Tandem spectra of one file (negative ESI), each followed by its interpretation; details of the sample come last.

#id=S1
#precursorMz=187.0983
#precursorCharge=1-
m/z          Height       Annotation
57.034       1
59.014       6            C2H3O2- (C7H12O2 lost)
83.051       1
87.009       3
97.067       3
99.927       3
115.922      1
125.062      5            C7H9O2- (C2H6O2 lost)
125.098      100          C8H13O- (CH2O3 lost)
126.102      4
129.057      3
143.072      16           C7H11O3- (C2H4O lost)
143.109      3
147.007      1
166.993      3
169.088      3
187.098      93           C9H15O4- (precursor)
Best ion formula, uncertain: C9H15O4-. The call may need more than this one scan. Retention time: 19.7 min. Collision energy 30.

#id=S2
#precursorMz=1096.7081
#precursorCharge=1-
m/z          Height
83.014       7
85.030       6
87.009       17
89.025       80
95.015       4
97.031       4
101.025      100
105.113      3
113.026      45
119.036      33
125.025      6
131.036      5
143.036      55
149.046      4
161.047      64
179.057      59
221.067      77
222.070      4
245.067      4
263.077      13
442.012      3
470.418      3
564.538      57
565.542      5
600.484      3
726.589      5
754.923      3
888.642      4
Fragments with one fitting formula: 125.025 C6H5O3-, 89.025 C3H5O3-, 87.009 C3H3O3-, 85.030 C4H5O2-, 83.014 C4H3O2-. Commonly read as 89.025 (lactate), though other structures fit. Formula: undetermined. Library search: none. Retention time: 20.2 min. Collision energy 30.

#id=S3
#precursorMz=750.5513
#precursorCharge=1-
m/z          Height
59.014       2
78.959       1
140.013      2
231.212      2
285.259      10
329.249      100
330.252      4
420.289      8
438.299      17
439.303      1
Formula: undetermined. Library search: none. Retention time: 20.0 min. Collision energy 30.

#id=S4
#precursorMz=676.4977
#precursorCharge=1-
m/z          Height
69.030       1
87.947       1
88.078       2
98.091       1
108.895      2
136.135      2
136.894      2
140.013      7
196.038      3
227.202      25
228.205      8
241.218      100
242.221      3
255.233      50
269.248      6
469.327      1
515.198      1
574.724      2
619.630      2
Formula candidates: C43H66NO5- (59% of fragment height). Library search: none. Retention time: 19.8 min. Collision energy 30.

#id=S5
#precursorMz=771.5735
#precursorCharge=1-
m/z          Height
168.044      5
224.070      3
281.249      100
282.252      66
Likely the lipid PE 38:2 (C43H82NO8P, [M-H]-). What was isolated is the M+1 isotope of that ion. Retention time: 20.0 min. Collision energy 30.

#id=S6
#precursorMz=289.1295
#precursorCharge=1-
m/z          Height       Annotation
57.034       36           C3H5O-
59.014       25           C2H3O2-
59.985       6
71.014       11           C3H3O2-
87.009       100          C3H3O3-
87.046       13           C4H7O2-
95.051       10           C6H7O- (C7H14O6 lost)
97.067       50           C6H9O- (C7H12O6 lost)
99.042       6
99.046       13           C5H7O2- (C8H14O5 lost)
101.026      6
113.062      9            C6H9O2- (C7H12O5 lost)
185.083      25           C9H13O4- (C4H8O3 lost)
204.990      28
215.129      7            C11H19O4- (C2H2O3 lost)
225.016      8
228.990      14
248.996      15
263.976      6
281.005      6
289.130      24           C13H21O7- (precursor)
Best ion formula, uncertain: C13H21O7-. Retention time: 19.7 min. Collision energy 30.

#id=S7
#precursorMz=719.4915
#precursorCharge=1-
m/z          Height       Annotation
78.960       2
115.864      2
152.997      2
168.044      3
192.922      1
227.203      2
255.233      100          C16H31O2-
256.237      48
278.009      1
281.250      1
291.905      1
333.168      2
391.225      2
535.844      1
700.784      2
Best ion formula, uncertain: C38H72O10P-. Another ion of the same compound would help confirm this. Retention time: 20.2 min. Collision energy 30.

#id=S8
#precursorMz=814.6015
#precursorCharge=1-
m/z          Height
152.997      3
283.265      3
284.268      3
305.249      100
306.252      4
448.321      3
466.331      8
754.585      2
Formula: undetermined. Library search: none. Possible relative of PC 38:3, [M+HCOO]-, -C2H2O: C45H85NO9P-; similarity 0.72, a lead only. Retention time: 20.1 min. Collision energy 30.

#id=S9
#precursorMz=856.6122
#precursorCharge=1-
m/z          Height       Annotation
78.959       5            O3P-
82.005       3
108.878      3
168.044      6            C4H11NO4P-
199.847      3
211.058      3
229.848      3
255.233      100          C16H31O2-
279.233      22           C18H31O2-
281.249      29           C18H33O2-
283.264      13           C18H35O2-
305.249      16           C20H33O2-
307.265      29           C20H35O2-
309.280      13           C20H37O2-
333.281      72           C22H37O2-
334.284      5
730.253      3
733.097      3
746.739      4
804.905      3
Ion C47H87NO10P-, likely [M+HCOO]- of C46H86NO8P; structure open. Likely class: Glycerophospholipids. This scan alone may not settle the call. Retention time: 20.6 min. Collision energy 30.

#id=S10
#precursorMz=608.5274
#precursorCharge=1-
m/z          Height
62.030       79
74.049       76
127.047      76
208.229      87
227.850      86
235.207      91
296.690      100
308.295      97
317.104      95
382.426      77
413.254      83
Best ion formula, uncertain: C37H70NO5-. Much of the strong signal is not assigned to this ion. Retention time: 20.0 min. Collision energy 30.

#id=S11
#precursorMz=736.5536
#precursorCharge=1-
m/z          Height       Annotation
66.097       3
143.176      4
161.167      3
227.202      100          C14H27O2-
255.233      15           C16H31O2-
303.234      3
309.106      3
414.771      3
437.336      3
466.332      4            C23H49NO6P-
506.739      3
526.404      3
635.654      3
664.631      4
Tentatively the lipid PC O-30:0 (C38H78NO7P, [M+HCOO]-). Retention time: 19.7 min. Collision energy 30.

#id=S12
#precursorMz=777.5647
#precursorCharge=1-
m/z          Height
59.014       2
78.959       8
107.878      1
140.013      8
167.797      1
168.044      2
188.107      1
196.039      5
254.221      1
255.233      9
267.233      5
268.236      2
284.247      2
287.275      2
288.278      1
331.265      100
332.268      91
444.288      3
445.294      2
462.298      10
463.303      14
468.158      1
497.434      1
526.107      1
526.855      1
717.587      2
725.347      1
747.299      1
Composition C45H79NO7P-; not identified further. What was isolated is the M+1 isotope of that ion. Retention time: 20.6 min. Collision energy 30.

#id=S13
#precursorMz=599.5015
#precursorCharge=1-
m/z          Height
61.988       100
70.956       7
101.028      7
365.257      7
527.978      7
Formula candidates: C34H67N2O6- (49% of fragment height). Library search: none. Retention time: 19.8 min. Collision energy 30.

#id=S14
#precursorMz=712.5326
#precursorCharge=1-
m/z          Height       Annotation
79.068       3
104.088      4
107.016      3
107.065      3
253.217      5            C16H29O2-
267.233      100          C17H31O2-
279.233      35           C18H31O2-
281.249      43           C18H33O2-
291.233      32           C19H31O2-
322.163      3
419.843      4
455.413      4
462.299      7            C23H45NO6P-
639.951      4
Best ion formula, uncertain: C40H75NO7P-. Retention time: 20.4 min. Collision energy 30.

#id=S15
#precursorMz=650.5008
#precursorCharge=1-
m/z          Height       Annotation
66.910       3
68.996       32           CF3-
112.987      100          C2F3O2-
127.077      3
185.143      3
402.180      3
635.195      3
Tentatively the lipid Cer 34:1;O2 (C34H67NO3, [M+CF3COO]-). Another ion of the same compound would help confirm this. Retention time: 19.9 min. Collision energy 30.

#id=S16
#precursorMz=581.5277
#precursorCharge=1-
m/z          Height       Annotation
59.014       14           C2H3O2-
120.051      16
148.920      17
224.746      13
297.292      20           C18H37N2O-
303.327      17
313.104      15
500.018      15
535.519      100          C34H67N2O2- (CH2O2 lost)
568.610      16
Ion C35H69N2O4-, likely [M+HCOO]- of C34H68N2O2; structure open. Retention time: 20.2 min. Collision energy 30.
Chance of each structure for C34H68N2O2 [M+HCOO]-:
N-[2-(hexadecanoylamino)ethyl]hexadecanamide, CCCCCCCCCCCCCCCC(=O)NCCNC(=O)CCCCCCCCCCCCCCC (43%)
2-hexyl-N-[2-(2-hexyldecanoylamino)ethyl]decanamide, CCCCCCCCC(CCCCCC)C(=O)NCCNC(=O)C(CCCCCC)CCCCCCCC (7%)
N-[6-(tetradecanoylamino)hexyl]tetradecanamide, CCCCCCCCCCCCCC(=O)NCCCCCCNC(=O)CCCCCCCCCCCCC (3%)
something else (47%)

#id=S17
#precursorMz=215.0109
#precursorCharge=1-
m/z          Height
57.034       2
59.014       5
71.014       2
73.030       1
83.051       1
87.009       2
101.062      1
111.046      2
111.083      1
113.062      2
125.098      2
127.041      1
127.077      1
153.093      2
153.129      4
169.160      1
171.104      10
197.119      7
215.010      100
Fragments with one fitting formula: 127.041 C6H7O3-, 87.009 C3H3O3-, 83.051 C5H7O-, 73.030 C3H5O2-, 71.014 C3H3O2-, 59.014 C2H3O2-, 57.034 C3H5O-. Formula: undetermined. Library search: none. The spectrum may be mixed. Retention time: 19.5 min. Collision energy 30.

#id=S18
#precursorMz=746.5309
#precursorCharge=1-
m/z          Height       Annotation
59.081       2
78.959       22           O3P-
111.868      2
139.138      2
164.813      2
196.038      2
227.772      2
229.843      2
281.249      33           C18H33O2-
282.252      52
283.255      40
284.258      13
285.261      3
292.918      2
377.247      100          C19H38O5P-
393.287      2
395.257      16           C19H40O6P-
405.279      6
Best ion formula, uncertain: C40H77NO9P-. Another ion of the same compound would help confirm this. Retention time: 20.4 min. Collision energy 30.

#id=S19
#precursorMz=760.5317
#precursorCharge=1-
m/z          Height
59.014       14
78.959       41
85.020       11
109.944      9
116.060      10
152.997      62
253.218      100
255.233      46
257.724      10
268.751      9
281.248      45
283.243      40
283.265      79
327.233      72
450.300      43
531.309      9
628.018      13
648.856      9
Fragments with one fitting formula: 59.014 C2H3O2-. Formula: undetermined. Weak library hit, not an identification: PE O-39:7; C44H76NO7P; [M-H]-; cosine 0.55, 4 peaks. Retention time: 20.0 min. Collision energy 30.

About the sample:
Sample origin: Homo sapiens
Instrument: Thermo Q Exactive Orbitrap
Extract: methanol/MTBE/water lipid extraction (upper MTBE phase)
Strain: MiaPaCa-2
Material: pancreatic cancer cells
Run details: chromatography: Reversed phase; Cadenza CD-C18 HPLC column (3.0 μm) 2.0 mm i.d. x 150 mm length (Imtakt, CD025)
Data set: The effects of cystine limitation stress adaptation (CLSA) to lipidomics changes in pancreatic cancer cells
